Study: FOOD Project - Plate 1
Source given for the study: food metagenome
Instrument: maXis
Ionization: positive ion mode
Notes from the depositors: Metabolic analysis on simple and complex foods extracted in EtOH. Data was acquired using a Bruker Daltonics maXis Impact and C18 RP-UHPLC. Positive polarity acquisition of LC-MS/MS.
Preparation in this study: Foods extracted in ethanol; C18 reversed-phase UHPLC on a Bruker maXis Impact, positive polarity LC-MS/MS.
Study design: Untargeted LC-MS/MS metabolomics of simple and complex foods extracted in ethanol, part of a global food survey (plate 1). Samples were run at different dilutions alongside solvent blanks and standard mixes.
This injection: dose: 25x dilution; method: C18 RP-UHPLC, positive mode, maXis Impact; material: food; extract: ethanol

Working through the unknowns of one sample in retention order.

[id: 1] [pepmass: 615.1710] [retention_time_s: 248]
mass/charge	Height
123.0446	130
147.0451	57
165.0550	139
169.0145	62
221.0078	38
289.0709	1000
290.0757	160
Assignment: Best ion formula, uncertain: C30H31O14+.
Peak formulas, by exact mass: 289.0709 = C15H13O6+; 165.0550 = C9H9O3+; 147.0451 = C9H7O2+; 123.0446 = C7H7O2+

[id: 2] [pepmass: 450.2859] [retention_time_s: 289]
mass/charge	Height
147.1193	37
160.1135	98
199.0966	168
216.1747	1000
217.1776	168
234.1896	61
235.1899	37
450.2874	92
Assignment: Best ion formula, uncertain: C25H40NO6+.
Peak formulas, by exact mass: 450.2874 = C25H40NO6+ precursor; 216.1747 = C15H22N+; 199.0966 = C10H15O4+

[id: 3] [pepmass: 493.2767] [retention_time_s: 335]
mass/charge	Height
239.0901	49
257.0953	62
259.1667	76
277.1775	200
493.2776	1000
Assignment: Best ion formula, uncertain: C25H42NaO8+.
Peak formulas, by exact mass: 493.2776 = C25H42NaO8+ precursor; 277.1775 = C15H26NaO3+; 259.1667 = C15H24NaO2+; 239.0901 = C10H16NaO5+

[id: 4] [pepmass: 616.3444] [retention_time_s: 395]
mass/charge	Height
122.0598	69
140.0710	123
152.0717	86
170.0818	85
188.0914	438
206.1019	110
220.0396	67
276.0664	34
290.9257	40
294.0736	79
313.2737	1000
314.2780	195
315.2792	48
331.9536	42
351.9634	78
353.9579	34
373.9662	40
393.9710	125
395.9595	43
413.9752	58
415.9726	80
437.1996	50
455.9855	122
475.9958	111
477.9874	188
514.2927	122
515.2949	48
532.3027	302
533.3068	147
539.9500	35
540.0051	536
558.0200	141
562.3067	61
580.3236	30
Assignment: Ion C27H55NO12P+, likely [M+H]+ of C27H54NO12P; structure open. Likely class: Glycerophospholipids.
Peak formulas, by exact mass: 532.3027 = C26H47NO8P+; 514.2927 = C26H45NO7P+; 313.2737 = C19H37O3+; 294.0736 = C10H17NO7P+; 206.1019 = C8H16NO5+; 188.0914 = C8H14NO4+; 170.0818 = C8H12NO3+; 152.0717 = C8H10NO2+; 140.0710 = C7H10NO2+; 122.0598 = C7H8NO+
Chance of each structure for C27H54NO12P [M+H]+: CCCCCCCCCCCCCCCC(=O)OCC(O)COP(=O)(O)OCCNCC1(O)OCC(O)C(O)C1O (41%); CCCCCCCCCCCCCCCC(=O)OC(CO)COP(=O)(O)OCCNCC1(O)OCC(O)C(O)C1O (13%); other (46%)

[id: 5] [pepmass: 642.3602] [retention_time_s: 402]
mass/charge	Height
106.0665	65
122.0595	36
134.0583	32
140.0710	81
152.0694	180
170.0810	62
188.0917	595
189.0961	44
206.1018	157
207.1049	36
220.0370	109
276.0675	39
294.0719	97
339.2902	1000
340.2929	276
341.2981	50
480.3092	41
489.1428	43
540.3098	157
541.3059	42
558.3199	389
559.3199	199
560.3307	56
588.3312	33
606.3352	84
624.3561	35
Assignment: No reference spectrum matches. No confident formula. Fragments with one fitting formula: 170.0810 C8H12NO3+, 140.0710 C7H10NO2+.

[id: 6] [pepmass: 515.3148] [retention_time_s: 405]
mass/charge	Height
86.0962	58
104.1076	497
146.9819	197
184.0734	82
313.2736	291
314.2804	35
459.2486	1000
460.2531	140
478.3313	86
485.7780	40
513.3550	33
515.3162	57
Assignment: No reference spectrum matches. No confident formula. Fragments with one fitting formula: 104.1076 C5H14NO+, 86.0962 C5H12N+.

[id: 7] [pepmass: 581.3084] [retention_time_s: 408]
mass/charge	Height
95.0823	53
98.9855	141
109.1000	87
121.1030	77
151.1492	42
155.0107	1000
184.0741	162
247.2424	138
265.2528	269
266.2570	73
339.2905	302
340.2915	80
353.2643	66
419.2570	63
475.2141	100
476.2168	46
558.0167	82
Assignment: Tentatively the lipid LPI 18:1 (C27H51O12P, [M+H-H2O]+).
Peak formulas, by exact mass: 419.2570 = C21H40O6P+; 339.2905 = C21H39O3+; 265.2528 = C18H33O+; 247.2424 = C18H31+; 184.0741 = C9H12O4+•; 155.0107 = C3H8O5P+; 151.1492 = C11H19+

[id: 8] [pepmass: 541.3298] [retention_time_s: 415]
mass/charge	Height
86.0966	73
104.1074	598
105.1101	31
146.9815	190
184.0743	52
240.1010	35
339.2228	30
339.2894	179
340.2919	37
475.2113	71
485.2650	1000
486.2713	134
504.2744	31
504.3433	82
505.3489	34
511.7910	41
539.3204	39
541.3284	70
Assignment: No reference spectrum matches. No confident formula. Fragments with one fitting formula: 104.1074 C5H14NO+, 86.0966 C5H12N+.

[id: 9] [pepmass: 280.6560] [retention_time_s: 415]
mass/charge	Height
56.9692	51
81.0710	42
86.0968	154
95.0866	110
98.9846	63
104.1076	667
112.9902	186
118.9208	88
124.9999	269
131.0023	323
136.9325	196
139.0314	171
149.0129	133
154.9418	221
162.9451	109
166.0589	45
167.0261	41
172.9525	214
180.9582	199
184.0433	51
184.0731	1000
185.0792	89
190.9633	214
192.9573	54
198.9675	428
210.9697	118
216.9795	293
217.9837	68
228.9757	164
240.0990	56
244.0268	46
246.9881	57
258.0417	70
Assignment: Likely inorganic or metal-containing ion. This scan alone may not settle the call.

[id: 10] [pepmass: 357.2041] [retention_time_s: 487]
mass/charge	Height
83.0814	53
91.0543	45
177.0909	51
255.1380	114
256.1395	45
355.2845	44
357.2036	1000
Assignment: Best ion formula, uncertain: C20H30NaO4+.
Peak formulas, by exact mass: 357.2036 = C20H30NaO4+ precursor; 255.1380 = C17H19O2+; 177.0909 = C11H13O2+; 91.0543 = C7H7+
Chance of each structure for C20H30O4 [M+Na]+: C=C(C)C1CC(OC(=O)CC(C)C)C2(C1)C(C)=CC(=O)C(O)C2C (4%); C=C(C(=O)O)C1CC=C(C)CCC=C(C)CC1OC(=O)C(C)CC (4%); C=C(C)C1CC2=C(C)C(=O)C(O)C2C(C)CC1OC(=O)CC(C)C (3%); other (89%)

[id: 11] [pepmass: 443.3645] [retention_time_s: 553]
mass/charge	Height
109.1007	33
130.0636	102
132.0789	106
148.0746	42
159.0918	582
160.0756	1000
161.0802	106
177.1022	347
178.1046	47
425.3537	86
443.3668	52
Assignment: [M+H]+ of C28H46N2O2; a weak lead is C18 0 N-Acyl Serotonin, CCCCCCCCCCCCCCCCCC(=O)NCCc1c[nH]c2ccc(O)cc12 or something close to it.
Peak formulas, by exact mass: 443.3668 = C28H47N2O2+ precursor; 425.3537 = C28H45N2O+; 177.1022 = C10H13N2O+; 160.0756 = C10H10NO+; 159.0918 = C10H11N2+
Chance of each structure for C28H46N2O2 [M+H]+: C18 0 N-Acyl Serotonin, CCCCCCCCCCCCCCCCCC(=O)NCCc1c[nH]c2ccc(O)cc12 (63%); other (37%)

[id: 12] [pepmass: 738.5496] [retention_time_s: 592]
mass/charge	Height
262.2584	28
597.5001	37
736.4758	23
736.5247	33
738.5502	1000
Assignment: Ion formula C40H77NNaO9+; adduct and structure open. This ion alone may not settle the call.

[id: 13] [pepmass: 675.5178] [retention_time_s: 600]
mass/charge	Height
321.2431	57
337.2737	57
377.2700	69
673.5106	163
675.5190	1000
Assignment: Ion formula C39H72NaO7+; adduct and structure open. This scan alone may not settle the call.
Peak formulas, by exact mass: 675.5190 = C39H72NaO7+ precursor; 377.2700 = C23H37O4+; 337.2737 = C21H37O3+; 321.2431 = C20H33O3+

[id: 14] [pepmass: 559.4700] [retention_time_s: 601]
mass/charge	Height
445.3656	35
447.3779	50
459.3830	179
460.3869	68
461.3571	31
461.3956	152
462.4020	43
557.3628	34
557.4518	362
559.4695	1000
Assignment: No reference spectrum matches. Candidate ion formulas, none certain: C31H63N2O6+ (78% of fragment height).

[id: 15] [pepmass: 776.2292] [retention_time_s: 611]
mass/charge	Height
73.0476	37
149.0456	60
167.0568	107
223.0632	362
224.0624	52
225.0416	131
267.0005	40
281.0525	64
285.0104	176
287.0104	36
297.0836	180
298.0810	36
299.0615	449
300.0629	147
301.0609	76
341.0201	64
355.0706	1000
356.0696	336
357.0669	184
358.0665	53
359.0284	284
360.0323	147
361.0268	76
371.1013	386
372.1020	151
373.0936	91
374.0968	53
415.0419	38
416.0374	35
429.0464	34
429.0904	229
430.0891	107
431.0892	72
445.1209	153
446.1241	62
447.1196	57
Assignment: Likely siloxane background ion.

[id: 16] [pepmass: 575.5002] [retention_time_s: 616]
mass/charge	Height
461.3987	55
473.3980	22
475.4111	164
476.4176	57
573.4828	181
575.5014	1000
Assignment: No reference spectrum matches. Candidate ion formulas, none certain: C32H67N2O6+ (90% of fragment height).
